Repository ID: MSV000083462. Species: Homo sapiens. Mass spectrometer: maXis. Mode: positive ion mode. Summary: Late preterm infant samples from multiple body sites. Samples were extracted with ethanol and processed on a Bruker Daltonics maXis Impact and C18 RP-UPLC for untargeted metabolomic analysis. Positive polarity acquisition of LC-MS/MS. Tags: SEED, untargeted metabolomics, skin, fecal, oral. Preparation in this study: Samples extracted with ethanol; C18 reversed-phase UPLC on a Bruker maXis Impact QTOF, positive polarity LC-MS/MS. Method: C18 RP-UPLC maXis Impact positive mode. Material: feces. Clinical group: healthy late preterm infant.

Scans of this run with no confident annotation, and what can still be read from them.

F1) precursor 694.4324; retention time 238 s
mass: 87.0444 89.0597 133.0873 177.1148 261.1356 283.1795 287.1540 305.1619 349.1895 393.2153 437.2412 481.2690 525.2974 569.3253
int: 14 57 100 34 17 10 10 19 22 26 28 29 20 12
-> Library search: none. Formula: undetermined. Fragments with one fitting formula: 89.0597 C4H9O2+, 87.0444 C4H7O2+. Commonly read as 89.0597 (polyethylene glycol unit), though other structures fit.

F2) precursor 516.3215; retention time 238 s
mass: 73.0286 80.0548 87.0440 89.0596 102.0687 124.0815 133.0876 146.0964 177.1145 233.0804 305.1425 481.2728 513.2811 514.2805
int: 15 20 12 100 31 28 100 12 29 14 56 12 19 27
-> Best ion formula, uncertain: C26H46NO9+. This scan alone may not settle the call. Estimated probability 0.70.
Peak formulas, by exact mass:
73.0286: C3H5O2+
87.0440: C4H7O2+
89.0596: C4H9O2+
133.0876: C6H13O3+
146.0964: C10H12N+
233.0804: C13H13O4+

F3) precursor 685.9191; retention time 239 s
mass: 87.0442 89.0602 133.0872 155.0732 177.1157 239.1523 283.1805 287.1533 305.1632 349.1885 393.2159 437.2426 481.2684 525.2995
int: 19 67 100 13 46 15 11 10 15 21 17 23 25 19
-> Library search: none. Formula: undetermined. Fragments with one fitting formula: 89.0602 C4H9O2+, 87.0442 C4H7O2+. Commonly read as 89.0602 (polyethylene glycol unit), though other structures fit.

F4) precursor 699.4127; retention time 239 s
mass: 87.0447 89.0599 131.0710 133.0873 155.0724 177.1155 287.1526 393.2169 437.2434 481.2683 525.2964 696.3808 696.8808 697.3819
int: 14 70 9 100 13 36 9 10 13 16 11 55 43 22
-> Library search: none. Formula: undetermined. Fragments with one fitting formula: 89.0599 C4H9O2+, 87.0447 C4H7O2+. Commonly read as 89.0599 (polyethylene glycol unit), though other structures fit.

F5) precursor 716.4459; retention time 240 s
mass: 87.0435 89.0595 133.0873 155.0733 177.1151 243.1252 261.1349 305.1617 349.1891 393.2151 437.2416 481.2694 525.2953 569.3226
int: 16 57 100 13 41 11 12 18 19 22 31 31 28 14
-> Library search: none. Formula: undetermined. Fragments with one fitting formula: 89.0595 C4H9O2+, 87.0435 C4H7O2+. Commonly read as 89.0595 (polyethylene glycol unit), though other structures fit.

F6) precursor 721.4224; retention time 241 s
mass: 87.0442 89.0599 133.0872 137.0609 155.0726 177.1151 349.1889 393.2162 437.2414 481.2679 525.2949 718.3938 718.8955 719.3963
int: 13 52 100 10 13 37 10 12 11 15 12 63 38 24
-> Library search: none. Formula: undetermined. Fragments with one fitting formula: 89.0599 C4H9O2+, 87.0442 C4H7O2+. Commonly read as 89.0599 (polyethylene glycol unit), though other structures fit.

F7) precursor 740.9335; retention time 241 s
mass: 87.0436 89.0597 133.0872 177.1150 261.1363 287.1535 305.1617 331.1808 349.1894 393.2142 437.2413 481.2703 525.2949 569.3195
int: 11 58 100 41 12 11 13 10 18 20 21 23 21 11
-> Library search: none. Formula: undetermined. Fragments with one fitting formula: 89.0597 C4H9O2+, 87.0436 C4H7O2+. Commonly read as 89.0597 (polyethylene glycol unit), though other structures fit.

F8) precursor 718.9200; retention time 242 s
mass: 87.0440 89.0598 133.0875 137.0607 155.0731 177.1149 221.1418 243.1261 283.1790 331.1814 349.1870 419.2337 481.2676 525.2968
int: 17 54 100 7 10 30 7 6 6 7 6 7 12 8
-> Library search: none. Formula: undetermined. Fragments with one fitting formula: 89.0598 C4H9O2+, 87.0440 C4H7O2+. Commonly read as 89.0598 (polyethylene glycol unit), though other structures fit.
